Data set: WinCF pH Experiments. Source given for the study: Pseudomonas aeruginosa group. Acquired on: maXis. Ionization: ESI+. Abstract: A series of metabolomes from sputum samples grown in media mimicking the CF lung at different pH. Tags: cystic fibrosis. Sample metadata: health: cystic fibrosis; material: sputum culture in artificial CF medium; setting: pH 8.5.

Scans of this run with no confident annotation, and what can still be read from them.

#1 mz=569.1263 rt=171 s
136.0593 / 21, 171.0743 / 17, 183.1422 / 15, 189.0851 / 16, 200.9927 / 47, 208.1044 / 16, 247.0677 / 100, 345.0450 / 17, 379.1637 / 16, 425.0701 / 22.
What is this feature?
Ion formula probably C20H27N4NaO12P+.
Peak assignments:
208.1044 = C8H15N3NaO2+
189.0851 = C5H14N2NaO4+
171.0743 = C5H12N2NaO3+
Ranked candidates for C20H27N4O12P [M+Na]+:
Cc1cn(C2CC(O)C(COP(=O)(O)OC3CC(n4cc(C)c(=O)[nH]c4=O)OC3CO)O2)c(=O)[nH]c1=O: 0.13
Cc1cn(C2CC(O)C(COP(=O)(O)OCC3OC(n4cc(C)c(=O)[nH]c4=O)CC3O)O2)c(=O)[nH]c1=O: 0.10
O=c1ccn(C2CC(COP(=O)(O)OC3C(CO)CC(n4ccc(=O)[nH]c4=O)C3O)C(O)C2O)c(=O)[nH]1: 0.06
not listed: 0.71

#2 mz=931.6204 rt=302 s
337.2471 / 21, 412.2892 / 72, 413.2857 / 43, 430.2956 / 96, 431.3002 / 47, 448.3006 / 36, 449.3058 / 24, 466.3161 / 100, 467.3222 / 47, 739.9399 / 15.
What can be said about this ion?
Ion formula probably C52H87N2O12+.
Peak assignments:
466.3161 = C26H44NO6+
449.3058 = C30H41O3+
448.3006 = C33H38N+
430.2956 = C26H40NO4+
412.2892 = C19H42NO8+
337.2471 = C19H33N2O3+

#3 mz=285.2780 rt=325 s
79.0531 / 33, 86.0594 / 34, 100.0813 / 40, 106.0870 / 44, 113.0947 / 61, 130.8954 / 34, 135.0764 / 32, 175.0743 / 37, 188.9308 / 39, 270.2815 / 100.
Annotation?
No annotation.

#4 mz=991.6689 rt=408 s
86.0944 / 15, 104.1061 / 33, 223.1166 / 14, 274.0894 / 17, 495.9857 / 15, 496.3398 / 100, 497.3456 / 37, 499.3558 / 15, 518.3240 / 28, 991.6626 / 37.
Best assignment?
Probably LPC 16:0, C24H50NO7P, as [2M+H]+. Another ion of the same compound would help confirm this.
Peak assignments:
991.6626 = C48H101N2O14P2+ (precursor)
223.1166 = C9H19O6+
104.1061 = C5H14NO+

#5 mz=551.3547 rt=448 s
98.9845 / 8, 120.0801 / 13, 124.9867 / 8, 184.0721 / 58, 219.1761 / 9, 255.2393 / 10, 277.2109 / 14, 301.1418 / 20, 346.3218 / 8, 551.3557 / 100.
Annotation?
Small ions: 120.0801 C8H10N+. Possible markers: 120.0801 (phenylalanine immonium).

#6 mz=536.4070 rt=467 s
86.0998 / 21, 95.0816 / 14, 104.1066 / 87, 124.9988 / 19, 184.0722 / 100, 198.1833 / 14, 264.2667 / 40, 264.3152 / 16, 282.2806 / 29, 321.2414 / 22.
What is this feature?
Ion formula probably C28H59NO6P+.
Peak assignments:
282.2806 = C18H36NO+
264.2667 = C18H34N+
124.9988 = C2H6O4P+
104.1066 = C5H14NO+

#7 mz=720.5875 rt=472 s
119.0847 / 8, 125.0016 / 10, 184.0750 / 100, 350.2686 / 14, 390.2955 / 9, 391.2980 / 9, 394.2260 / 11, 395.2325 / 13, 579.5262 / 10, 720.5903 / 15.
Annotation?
C40H83NO7P+; most likely C40H82NO7P as [M+H]+. No structure assigned. Class: Glycerophospholipids.
Peak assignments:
720.5903 = C40H83NO7P+ (precursor)
395.2325 = C22H36O4P+
350.2686 = C21H36NO3+
119.0847 = C9H11+

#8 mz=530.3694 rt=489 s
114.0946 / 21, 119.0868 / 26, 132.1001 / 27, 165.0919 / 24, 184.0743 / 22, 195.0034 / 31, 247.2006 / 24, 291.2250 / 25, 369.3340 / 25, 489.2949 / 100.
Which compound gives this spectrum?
Small ions: 165.0919 C10H13O2+.

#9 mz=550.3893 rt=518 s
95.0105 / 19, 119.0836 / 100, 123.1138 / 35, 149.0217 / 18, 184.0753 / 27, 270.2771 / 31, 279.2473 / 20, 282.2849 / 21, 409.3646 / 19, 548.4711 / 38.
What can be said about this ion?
No confident match or formula.

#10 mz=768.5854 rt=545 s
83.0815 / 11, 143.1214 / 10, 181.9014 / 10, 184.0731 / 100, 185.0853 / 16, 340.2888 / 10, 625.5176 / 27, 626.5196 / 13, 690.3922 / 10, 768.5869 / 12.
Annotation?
Ion formula probably C44H83NO7P+. A better scan would help confirm this.

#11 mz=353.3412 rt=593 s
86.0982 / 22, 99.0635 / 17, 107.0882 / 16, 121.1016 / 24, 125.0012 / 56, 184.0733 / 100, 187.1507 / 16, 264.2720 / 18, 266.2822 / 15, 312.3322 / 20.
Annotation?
Small ions: 121.1016 C9H13+.

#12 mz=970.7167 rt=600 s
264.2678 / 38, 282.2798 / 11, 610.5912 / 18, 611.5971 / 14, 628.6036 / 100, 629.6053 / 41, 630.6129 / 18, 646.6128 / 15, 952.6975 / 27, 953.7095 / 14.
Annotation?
Tentatively the lipid Hex2Cer 42:3;O2 (C54H99NO13, [M+H]+).
Peak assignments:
953.7095 = C54H99NO12+•
646.6128 = C42H80NO3+
628.6036 = C42H78NO2+
611.5971 = C39H79O4+
610.5912 = C42H76NO+
282.2798 = C18H36NO+
264.2678 = C18H34N+

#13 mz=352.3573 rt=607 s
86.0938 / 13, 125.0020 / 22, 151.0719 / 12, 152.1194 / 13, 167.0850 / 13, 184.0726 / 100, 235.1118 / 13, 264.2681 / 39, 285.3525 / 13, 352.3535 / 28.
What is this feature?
Not annotated.

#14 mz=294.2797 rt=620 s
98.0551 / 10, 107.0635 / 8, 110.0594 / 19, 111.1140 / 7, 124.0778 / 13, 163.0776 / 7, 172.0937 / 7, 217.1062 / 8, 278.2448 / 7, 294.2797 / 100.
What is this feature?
No confident match or formula.

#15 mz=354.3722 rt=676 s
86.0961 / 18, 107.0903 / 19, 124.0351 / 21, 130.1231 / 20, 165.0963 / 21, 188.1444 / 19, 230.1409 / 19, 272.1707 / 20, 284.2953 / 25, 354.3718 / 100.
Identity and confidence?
Small ions: 130.1231 C7H16NO+, 86.0961 C5H12N+. Possible markers: 86.0961 (leucine or isoleucine immonium).
